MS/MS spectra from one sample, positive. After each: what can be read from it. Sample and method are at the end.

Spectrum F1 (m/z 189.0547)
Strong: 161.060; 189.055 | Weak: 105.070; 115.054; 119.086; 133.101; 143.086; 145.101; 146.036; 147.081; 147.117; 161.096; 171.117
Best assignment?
No formula scored well. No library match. Elutes at 359 s.

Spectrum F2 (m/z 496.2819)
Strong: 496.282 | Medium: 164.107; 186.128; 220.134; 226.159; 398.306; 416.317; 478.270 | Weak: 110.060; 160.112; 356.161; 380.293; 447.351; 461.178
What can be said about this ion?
Low-mass fragments fit 164.107 C10H14NO+, 160.112 C11H14N+, 110.060 C6H8NO+. No formula scored well. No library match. Elutes at 336 s.

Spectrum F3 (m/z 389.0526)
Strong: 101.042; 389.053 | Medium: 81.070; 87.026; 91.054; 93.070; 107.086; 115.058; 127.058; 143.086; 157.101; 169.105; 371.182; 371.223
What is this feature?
Low-mass fragments fit 143.086 C11H11+, 107.086 C8H11+, 93.070 C7H9+, 91.054 C7H7+, 81.070 C6H9+. No formula scored well. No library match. Elutes at 520 s.

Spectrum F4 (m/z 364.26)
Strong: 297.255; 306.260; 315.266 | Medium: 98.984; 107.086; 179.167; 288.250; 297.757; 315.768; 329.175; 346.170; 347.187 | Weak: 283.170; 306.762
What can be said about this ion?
Low-mass fragments fit 107.086 C8H11+. No formula scored well. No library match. Elutes at 440 s.

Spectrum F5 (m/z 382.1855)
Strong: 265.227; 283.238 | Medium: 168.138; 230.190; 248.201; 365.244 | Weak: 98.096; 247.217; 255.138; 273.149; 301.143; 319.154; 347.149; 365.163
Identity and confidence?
Low-mass fragments fit 168.138 C10H18NO+, 98.096 C6H12N+. No formula scored well. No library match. Elutes at 315 s.

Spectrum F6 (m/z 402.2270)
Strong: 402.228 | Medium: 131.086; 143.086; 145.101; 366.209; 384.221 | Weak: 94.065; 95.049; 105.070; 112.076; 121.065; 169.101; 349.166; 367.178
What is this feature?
Low-mass fragments fit 169.101 C13H13+, 143.086 C11H11+, 131.086 C10H11+, 121.065 C8H9O+, 112.076 C6H10NO+, 105.070 C8H9+, 95.049 C6H7O+, 94.065 C6H8N+. No formula scored well. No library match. Elutes at 350 s.

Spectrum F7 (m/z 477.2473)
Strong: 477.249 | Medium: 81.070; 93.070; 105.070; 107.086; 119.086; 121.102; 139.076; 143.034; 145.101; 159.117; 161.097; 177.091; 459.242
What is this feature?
Low-mass fragments fit 143.034 C6H7O4+, 121.102 C9H13+, 119.086 C9H11+, 107.086 C8H11+, 105.070 C8H9+, 93.070 C7H9+, 81.070 C6H9+. No formula scored well. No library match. Elutes at 445 s.

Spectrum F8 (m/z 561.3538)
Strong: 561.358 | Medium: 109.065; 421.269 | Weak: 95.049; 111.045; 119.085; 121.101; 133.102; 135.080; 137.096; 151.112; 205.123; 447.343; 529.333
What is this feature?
Low-mass fragments fit 151.112 C10H15O+, 137.096 C9H13O+, 135.080 C9H11O+, 121.101 C9H13+, 119.085 C9H11+, 109.065 C7H9O+, 95.049 C6H7O+. No formula scored well. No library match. Elutes at 412 s.

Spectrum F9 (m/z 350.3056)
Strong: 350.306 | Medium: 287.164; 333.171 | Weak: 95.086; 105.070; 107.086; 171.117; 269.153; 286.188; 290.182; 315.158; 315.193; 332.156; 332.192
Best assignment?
Low-mass fragments fit 107.086 C8H11+, 105.070 C8H9+, 95.086 C7H11+. No formula scored well. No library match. Elutes at 475 s.

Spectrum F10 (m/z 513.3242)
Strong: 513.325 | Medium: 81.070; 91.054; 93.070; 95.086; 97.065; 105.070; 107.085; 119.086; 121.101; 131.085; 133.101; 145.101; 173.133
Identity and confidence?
Low-mass fragments fit 173.133 C13H17+, 131.085 C10H11+, 119.086 C9H11+, 107.085 C8H11+, 105.070 C8H9+, 95.086 C7H11+, 93.070 C7H9+, 81.070 C6H9+. No formula scored well. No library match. Elutes at 366 s.

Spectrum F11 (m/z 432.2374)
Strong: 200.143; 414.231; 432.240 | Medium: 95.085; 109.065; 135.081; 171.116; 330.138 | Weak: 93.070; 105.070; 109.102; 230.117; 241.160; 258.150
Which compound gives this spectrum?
Low-mass fragments fit 109.102 C8H13+, 109.065 C7H9O+, 105.070 C8H9+, 95.085 C7H11+, 93.070 C7H9+. No formula scored well. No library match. Elutes at 483 s.

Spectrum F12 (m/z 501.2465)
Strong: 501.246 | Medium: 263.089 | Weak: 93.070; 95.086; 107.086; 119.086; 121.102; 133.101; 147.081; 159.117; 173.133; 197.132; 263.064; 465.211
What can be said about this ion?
Low-mass fragments fit 173.133 C13H17+, 119.086 C9H11+, 107.086 C8H11+, 95.086 C7H11+, 93.070 C7H9+. No formula scored well. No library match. Elutes at 537 s.

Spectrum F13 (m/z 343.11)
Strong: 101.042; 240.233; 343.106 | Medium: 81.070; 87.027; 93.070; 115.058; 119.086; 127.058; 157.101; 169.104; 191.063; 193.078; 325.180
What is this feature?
Low-mass fragments fit 119.086 C9H11+, 93.070 C7H9+, 81.070 C6H9+. No formula scored well. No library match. Elutes at 516 s.

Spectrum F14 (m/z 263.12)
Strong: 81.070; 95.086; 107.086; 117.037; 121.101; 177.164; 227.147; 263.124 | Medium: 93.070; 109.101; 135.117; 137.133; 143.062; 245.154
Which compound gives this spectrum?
Low-mass fragments fit 137.133 C10H17+, 135.117 C10H15+, 121.101 C9H13+, 109.101 C8H13+, 107.086 C8H11+, 95.086 C7H11+, 93.070 C7H9+, 81.070 C6H9+. No formula scored well. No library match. Elutes at 523 s.

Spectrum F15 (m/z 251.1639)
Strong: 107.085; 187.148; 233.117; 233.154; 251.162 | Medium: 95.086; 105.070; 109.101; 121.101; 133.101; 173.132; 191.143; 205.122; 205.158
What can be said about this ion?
Low-mass fragments fit 173.132 C13H17+, 121.101 C9H13+, 109.101 C8H13+, 107.085 C8H11+, 105.070 C8H9+, 95.086 C7H11+. No formula scored well. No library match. Elutes at 499 s.

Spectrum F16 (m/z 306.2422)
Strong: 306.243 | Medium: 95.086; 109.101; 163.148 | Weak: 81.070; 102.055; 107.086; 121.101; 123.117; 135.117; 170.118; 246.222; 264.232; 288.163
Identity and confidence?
Low-mass fragments fit 170.118 C9H16NO2+, 163.148 C12H19+, 121.101 C9H13+, 109.101 C8H13+, 107.086 C8H11+, 102.055 C4H8NO2+, 95.086 C7H11+, 81.070 C6H9+. No formula scored well. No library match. Elutes at 393 s.

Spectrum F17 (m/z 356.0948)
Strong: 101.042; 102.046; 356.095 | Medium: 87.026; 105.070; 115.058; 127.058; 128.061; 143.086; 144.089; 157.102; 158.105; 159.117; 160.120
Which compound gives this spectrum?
Low-mass fragments fit 143.086 C11H11+, 105.070 C8H9+. No formula scored well. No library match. Elutes at 470 s.

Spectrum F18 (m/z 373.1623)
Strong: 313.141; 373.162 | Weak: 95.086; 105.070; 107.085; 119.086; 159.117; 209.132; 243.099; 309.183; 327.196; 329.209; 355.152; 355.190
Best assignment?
Low-mass fragments fit 119.086 C9H11+. No formula scored well. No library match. Elutes at 508 s.

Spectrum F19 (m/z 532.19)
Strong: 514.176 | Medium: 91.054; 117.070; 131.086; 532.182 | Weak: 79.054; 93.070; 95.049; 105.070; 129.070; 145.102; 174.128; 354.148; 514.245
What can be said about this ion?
Low-mass fragments fit 131.086 C10H11+, 117.070 C9H9+, 105.070 C8H9+, 95.049 C6H7O+, 93.070 C7H9+, 91.054 C7H7+, 79.054 C6H7+. No formula scored well. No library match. Elutes at 441 s.

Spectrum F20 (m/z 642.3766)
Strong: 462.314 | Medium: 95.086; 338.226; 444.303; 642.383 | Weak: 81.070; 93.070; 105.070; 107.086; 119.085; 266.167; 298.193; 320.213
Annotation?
Low-mass fragments fit 95.086 C7H11+. No formula scored well. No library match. Elutes at 498 s.

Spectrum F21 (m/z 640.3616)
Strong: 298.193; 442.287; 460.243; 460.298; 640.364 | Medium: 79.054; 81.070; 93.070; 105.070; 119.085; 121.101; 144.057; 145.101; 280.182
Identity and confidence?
Low-mass fragments fit 121.101 C9H13+, 119.085 C9H11+, 105.070 C8H9+, 93.070 C7H9+, 81.070 C6H9+, 79.054 C6H7+. No formula scored well. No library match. Elutes at 491 s.

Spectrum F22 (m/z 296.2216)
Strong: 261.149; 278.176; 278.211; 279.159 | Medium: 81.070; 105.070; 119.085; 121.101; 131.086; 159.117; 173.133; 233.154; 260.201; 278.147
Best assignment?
Low-mass fragments fit 121.101 C9H13+, 119.085 C9H11+, 105.070 C8H9+, 81.070 C6H9+. No formula scored well. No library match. Elutes at 433 s.

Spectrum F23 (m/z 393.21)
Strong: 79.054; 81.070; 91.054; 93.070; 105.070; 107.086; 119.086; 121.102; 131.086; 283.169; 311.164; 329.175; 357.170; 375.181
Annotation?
Low-mass fragments fit 131.086 C10H11+, 121.102 C9H13+, 119.086 C9H11+, 107.086 C8H11+, 105.070 C8H9+, 93.070 C7H9+, 91.054 C7H7+, 79.054 C6H7+. No formula scored well. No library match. Elutes at 406 s.

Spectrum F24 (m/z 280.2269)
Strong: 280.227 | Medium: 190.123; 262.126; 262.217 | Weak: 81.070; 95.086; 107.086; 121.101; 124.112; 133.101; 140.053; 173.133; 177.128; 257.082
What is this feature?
Low-mass fragments fit 124.112 C8H14N+, 121.101 C9H13+, 107.086 C8H11+, 95.086 C7H11+, 81.070 C6H9+. No formula scored well. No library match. Elutes at 459 s.

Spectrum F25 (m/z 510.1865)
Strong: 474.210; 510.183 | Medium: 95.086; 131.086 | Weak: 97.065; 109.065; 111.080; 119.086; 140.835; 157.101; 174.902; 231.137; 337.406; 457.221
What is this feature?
Low-mass fragments fit 131.086 C10H11+, 111.080 C7H11O+, 109.065 C7H9O+, 97.065 C6H9O+, 95.086 C7H11+. No formula scored well. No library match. Elutes at 470 s.

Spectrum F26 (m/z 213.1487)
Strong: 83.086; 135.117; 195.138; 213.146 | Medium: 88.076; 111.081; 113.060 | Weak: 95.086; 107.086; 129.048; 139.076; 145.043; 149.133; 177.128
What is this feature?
Low-mass fragments fit 139.076 C8H11O2+, 135.117 C10H15+, 113.060 C6H9O2+, 111.081 C7H11O+, 107.086 C8H11+, 95.086 C7H11+, 83.086 C6H11+. No formula scored well. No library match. Elutes at 519 s.

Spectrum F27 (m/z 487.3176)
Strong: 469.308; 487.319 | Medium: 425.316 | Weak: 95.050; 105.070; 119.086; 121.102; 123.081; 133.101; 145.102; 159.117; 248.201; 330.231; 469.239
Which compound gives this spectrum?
Low-mass fragments fit 123.081 C8H11O+, 121.102 C9H13+, 119.086 C9H11+, 105.070 C8H9+, 95.050 C6H7O+. No formula scored well. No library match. Elutes at 424 s.

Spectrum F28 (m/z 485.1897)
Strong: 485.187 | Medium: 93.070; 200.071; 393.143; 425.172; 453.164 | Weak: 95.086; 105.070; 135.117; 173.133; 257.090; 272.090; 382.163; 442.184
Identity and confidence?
Low-mass fragments fit 173.133 C13H17+, 135.117 C10H15+, 105.070 C8H9+, 95.086 C7H11+, 93.070 C7H9+. No formula scored well. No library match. Elutes at 536 s.

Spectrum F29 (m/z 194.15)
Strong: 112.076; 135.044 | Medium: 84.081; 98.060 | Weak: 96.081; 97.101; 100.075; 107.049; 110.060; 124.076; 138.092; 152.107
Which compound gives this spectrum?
Low-mass fragments fit 84.081 C5H10N+. No formula scored well. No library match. Elutes at 449 s.

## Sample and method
Source given for the study: environmental samples
MS platform: Q Exactive
Study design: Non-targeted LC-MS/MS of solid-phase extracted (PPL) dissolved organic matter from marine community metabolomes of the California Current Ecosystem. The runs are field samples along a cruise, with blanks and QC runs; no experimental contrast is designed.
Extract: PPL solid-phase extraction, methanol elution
Latitude and longitude as deposited: 34.85 N, 121.49 W
Material: seawater dissolved organic matter
Method: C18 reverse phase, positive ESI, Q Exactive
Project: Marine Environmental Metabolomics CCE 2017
